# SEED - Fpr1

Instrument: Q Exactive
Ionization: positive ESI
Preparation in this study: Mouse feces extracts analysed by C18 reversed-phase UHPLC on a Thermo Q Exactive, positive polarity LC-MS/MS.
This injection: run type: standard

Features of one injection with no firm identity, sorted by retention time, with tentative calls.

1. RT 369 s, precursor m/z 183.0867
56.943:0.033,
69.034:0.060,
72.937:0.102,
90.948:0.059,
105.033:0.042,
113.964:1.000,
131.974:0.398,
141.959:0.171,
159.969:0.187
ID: The ion is C6H15O6+. Much of the strong signal is not assigned to this ion.

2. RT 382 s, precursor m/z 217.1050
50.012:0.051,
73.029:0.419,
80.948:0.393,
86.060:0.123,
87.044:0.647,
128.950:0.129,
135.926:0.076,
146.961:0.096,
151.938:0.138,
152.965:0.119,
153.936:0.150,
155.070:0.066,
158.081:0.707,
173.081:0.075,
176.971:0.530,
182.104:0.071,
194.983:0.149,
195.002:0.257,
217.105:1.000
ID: Ion formula probably C9H14N4NaO+. The call may need more than this one scan.

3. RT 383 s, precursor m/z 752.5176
51.013:0.046,
55.968:0.050,
57.070:0.309 C4H9+ (*C(C)(C)C),
65.894:0.053,
87.044:0.347 C4H7O2+,
89.060:1.000 C4H9O2+ (*CCOCCO),
121.065:0.116 C8H9O+,
131.070:0.079 C6H11O3+,
133.086:0.612 C6H13O3+ (*CCOCCOCCO),
147.080:0.101 C10H11O+,
177.113:0.128 C8H17O4+ (*CCOCCOCCOCCO),
191.105:0.064 C12H15O2+,
233.190:0.285 C16H25O+ (*CCOc1ccc(C(C)(C)CC(C)(C)C)cc1),
277.215:0.323 C18H29O2+ (*CCOCCOc1ccc(C(C)(C)CC(C)(C)C)cc1),
470.975:0.069,
568.055:0.072
ID: Likely CC(C)(C)CC(C)(C)c1ccc(OCCOCCOCCOCCOCCOCCOCCOCCOCCOCCOCCOCCO)cc1 (C38H70O13, [M+NH4]+). Likely class: Benzene and substituted derivatives.
Structure candidates for C38H70O13 [M+NH4]+, most likely first: 74% CC(C)(C)CC(C)(C)c1ccc(OCCOCCOCCOCCOCCOCCOCCOCCOCCOCCOCCOCCO)cc1; 4% CCCCCCCCc1ccc(OCCOCCOCCOCCOCCOCCOCCOCCOCCOCCOCCOCCO)cc1; 22% other

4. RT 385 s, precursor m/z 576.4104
57.070:0.466 C4H9+,
87.044:0.151 C4H7O2+,
89.060:1.000 C4H9O2+,
121.065:0.297 C8H9O+,
133.086:0.685 C6H13O3+,
147.080:0.115 C10H11O+,
149.097:0.047 C10H13O+,
165.091:0.191 C10H13O2+,
177.112:0.203 C8H17O4+,
209.117:0.044 C12H17O3+,
233.190:0.263 C16H25O+,
277.216:0.399 C18H29O2+,
321.243:0.040,
447.261:0.061 C22H39O9+ loss of C8H19N,
447.346:0.042 C28H47O4+ loss of C2H11NO5,
559.382:0.064 C30H55O9+ loss of NH3
ID: Tentatively Anapoe-X-114, CC(C)(C)CC(C)(C)c1ccc(OCCOCCOCCOCCOCCOCCOCCOCCO)cc1 (C30H54O9, [M+NH4]+).
Structure candidates for C30H54O9 [M+NH4]+, most likely first: 53% Anapoe-X-114, CC(C)(C)CC(C)(C)c1ccc(OCCOCCOCCOCCOCCOCCOCCOCCO)cc1; 11% CCCCCCCCc1ccc(OCCOCCOCCOCCOCCOCCOCCOCCO)cc1; 36% other

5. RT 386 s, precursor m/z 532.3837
57.070:0.433 C4H9+ (*C(C)(C)C),
87.044:0.063 C4H7O2+,
89.060:1.000,
121.065:0.337 C8H9O+,
133.086:0.658,
147.080:0.145 C10H11O+,
156.900:0.035,
163.111:0.040 C11H15O+,
165.091:0.324 C10H13O2+,
177.112:0.177,
209.117:0.072 C12H17O3+,
211.132:0.031,
233.190:0.239 C16H25O+ (*CCOc1ccc(C(C)(C)CC(C)(C)C)cc1),
277.215:0.332 C18H29O2+ (*CCOCCOc1ccc(C(C)(C)CC(C)(C)C)cc1),
321.242:0.056,
403.232:0.191 C20H35O8+ (*c1ccc(OCCOCCOCCOCCOCCOCCOCCO)cc1),
515.357:0.133 C28H51O8+ loss of NH3
ID: Likely CC(C)(C)CC(C)(C)c1ccc(OCCOCCOCCOCCOCCOCCOCCO)cc1 (C28H50O8, [M+NH4]+). Likely class: Benzene and substituted derivatives.
Structure candidates for C28H50O8 [M+NH4]+, most likely first: 78% CC(C)(C)CC(C)(C)c1ccc(OCCOCCOCCOCCOCCOCCOCCO)cc1; 22% other

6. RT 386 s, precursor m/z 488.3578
57.070:0.539 C4H9+ (*C(C)(C)C),
87.044:0.053 C4H7O2+,
89.060:1.000,
93.070:0.035,
121.065:0.584 C8H9O+,
133.086:0.688,
147.081:0.161 C10H11O+,
165.091:0.490 C10H13O2+,
177.112:0.206,
209.117:0.070 C12H17O3+,
233.191:0.262 C16H25O+ (*CCOc1ccc(C(C)(C)CC(C)(C)C)cc1),
277.216:0.273,
315.180:0.054 C16H27O6+ loss of C10H23NO,
359.207:0.555 C18H31O7+ (*c1ccc(OCCOCCOCCOCCOCCOCCO)cc1),
360.209:0.052,
401.169:0.077,
419.176:0.286,
437.183:0.033,
447.350:0.046,
471.334:0.243 C26H47O7+ loss of NH3
ID: Likely CC(C)(C)CC(C)(C)c1ccc(OCCOCCOCCOCCOCCOCCO)cc1 (C26H46O7, [M+NH4]+). Likely class: Benzene and substituted derivatives.
Structure candidates for C26H46O7 [M+NH4]+, most likely first: 78% CC(C)(C)CC(C)(C)c1ccc(OCCOCCOCCOCCOCCOCCO)cc1; 22% other

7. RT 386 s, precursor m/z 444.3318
57.070:0.458 C4H9+ (*C(C)(C)C),
87.044:0.041 C4H7O2+,
89.060:0.903,
117.051:0.031,
121.065:0.603 C8H9O+,
133.086:0.537,
147.080:0.063 C10H11O+,
165.091:0.437 C10H13O2+,
177.112:0.042,
209.117:0.169 C12H17O3+,
233.190:0.141 C16H25O+ (*CCOc1ccc(C(C)(C)CC(C)(C)C)cc1),
249.055:0.037,
277.215:0.243,
292.695:0.035,
303.002:0.039,
315.180:1.000 C16H27O6+ (*c1ccc(OCCOCCOCCOCCOCCO)cc1),
427.305:0.170 C24H43O6+ loss of NH3
ID: Likely CC(C)(C)CC(C)(C)c1ccc(OCCOCCOCCOCCOCCO)cc1 (C24H42O6, [M+NH4]+). Likely class: Benzene and substituted derivatives.
Structure candidates for C24H42O6 [M+NH4]+, most likely first: 77% CC(C)(C)CC(C)(C)c1ccc(OCCOCCOCCOCCOCCO)cc1; 23% other

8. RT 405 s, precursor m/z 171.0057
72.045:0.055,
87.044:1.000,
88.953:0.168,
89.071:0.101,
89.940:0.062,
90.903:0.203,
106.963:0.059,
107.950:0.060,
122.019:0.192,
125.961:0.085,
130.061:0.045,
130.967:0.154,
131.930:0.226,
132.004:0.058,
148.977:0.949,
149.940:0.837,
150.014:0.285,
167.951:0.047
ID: Likely inorganic or metal-containing ion.

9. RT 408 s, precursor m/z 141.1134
56.943:0.044,
58.066:0.068 C3H8N+ loss of C3H5N3,
71.061:0.048 C3H7N2+ loss of C3H6N2,
72.937:0.104,
74.097:0.060 C4H12N+ loss of C2HN3,
85.076:0.334 C4H9N2+ loss of C2H4N2,
90.948:0.057,
98.071:0.183 C4H8N3+ loss of C2H5N,
108.958:0.018,
112.087:0.550 C5H10N3+ loss of CH3N,
113.964:0.274,
116.972:0.045,
118.967:0.049,
131.974:0.119,
141.113:1.000 C6H13N4+ precursor
ID: Tentatively 1,3,5,7-tetrazatricyclo[5.1.1.13,5]decane, C1N2CN1CN1CN(C1)C2 or a related isomer (C6H12N4, [M+H]+).
Structure candidates for C6H12N4 [M+H]+, most likely first: 30% Methenamine, C1N2CN3CN1CN(C2)C3; 8% 1,3,5,7-tetrazatricyclo[5.1.1.13,5]decane, C1N2CN1CN1CN(C1)C2; 62% other

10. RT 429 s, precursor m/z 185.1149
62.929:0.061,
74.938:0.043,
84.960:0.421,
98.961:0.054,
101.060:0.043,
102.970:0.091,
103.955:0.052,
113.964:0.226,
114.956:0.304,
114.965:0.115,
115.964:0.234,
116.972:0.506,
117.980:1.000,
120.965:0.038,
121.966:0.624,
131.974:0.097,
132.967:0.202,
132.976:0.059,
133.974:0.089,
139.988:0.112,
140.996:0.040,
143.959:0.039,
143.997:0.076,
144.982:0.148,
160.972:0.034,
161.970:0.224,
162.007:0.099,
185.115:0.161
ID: Likely inorganic or metal-containing ion.

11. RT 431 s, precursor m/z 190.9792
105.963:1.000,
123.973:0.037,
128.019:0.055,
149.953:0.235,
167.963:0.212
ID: Likely inorganic or metal-containing ion.

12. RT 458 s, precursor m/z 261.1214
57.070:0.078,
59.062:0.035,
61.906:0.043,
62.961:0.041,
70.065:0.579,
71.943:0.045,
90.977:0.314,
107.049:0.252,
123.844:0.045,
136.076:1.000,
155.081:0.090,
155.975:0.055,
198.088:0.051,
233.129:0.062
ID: No confident match or formula.

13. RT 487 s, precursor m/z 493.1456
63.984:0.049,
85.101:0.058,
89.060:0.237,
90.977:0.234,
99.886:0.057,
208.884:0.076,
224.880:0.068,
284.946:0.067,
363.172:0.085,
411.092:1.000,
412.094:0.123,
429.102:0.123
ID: Unassigned.

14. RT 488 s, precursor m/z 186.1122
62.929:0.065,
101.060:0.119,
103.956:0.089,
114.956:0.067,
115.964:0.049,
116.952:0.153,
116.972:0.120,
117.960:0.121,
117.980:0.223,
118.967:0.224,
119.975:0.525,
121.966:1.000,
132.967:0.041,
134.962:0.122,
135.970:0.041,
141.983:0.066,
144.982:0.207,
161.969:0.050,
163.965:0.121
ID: Likely inorganic or metal-containing ion.

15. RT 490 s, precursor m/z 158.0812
55.935:0.102,
57.070:0.261 C4H9+ loss of C3H3NO3,
59.061:0.101,
66.034:0.055 C4H4N+ loss of C3H8O3,
67.029:0.051,
73.029:0.835 C3H5O2+ loss of C4H7NO,
74.938:0.046,
76.933:0.080,
77.014:0.084,
86.060:0.252 C4H8NO+ loss of C3H4O2,
87.044:0.600 C4H7O2+ loss of C3H5NO,
87.055:0.253,
90.977:0.622,
92.948:0.050,
100.039:0.062 C4H6NO2+ loss of C3H6O,
100.076:0.096 C5H10NO+ loss of C2H2O2,
102.091:1.000 C5H12NO+ loss of C2O2,
110.071:0.045,
115.964:0.416,
117.960:0.461,
118.040:0.050,
121.966:0.078,
128.951:0.241,
128.959:0.043,
135.971:0.083,
135.982:0.220,
146.961:0.072,
158.081:0.700 C7H12NO3+ precursor
ID: Ion formula probably C7H12NO3+.

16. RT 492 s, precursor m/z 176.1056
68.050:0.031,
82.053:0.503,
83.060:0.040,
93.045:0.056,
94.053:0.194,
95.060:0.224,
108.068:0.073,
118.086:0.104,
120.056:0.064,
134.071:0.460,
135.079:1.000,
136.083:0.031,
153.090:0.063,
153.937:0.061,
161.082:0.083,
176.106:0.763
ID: No confident match or formula.

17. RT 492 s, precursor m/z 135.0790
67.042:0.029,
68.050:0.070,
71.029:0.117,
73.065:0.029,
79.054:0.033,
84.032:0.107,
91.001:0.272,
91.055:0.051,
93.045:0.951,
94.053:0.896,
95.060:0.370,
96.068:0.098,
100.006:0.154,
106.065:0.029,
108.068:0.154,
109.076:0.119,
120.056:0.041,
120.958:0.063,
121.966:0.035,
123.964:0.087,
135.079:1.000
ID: Precursor loses HCN to 108.068.

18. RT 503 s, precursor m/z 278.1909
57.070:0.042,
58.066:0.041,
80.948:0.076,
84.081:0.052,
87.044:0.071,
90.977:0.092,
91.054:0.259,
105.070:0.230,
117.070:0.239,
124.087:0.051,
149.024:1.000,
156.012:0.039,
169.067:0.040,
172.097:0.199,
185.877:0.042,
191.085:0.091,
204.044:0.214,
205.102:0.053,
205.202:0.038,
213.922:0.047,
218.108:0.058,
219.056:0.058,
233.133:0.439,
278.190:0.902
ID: The ion is C20H24N+.

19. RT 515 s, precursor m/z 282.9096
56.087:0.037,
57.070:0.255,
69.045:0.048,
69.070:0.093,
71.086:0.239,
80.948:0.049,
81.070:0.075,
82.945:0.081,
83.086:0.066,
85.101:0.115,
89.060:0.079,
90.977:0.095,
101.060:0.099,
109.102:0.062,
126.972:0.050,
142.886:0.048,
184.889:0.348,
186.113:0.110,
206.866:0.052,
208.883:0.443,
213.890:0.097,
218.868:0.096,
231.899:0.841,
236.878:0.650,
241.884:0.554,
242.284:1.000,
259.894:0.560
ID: Unassigned.
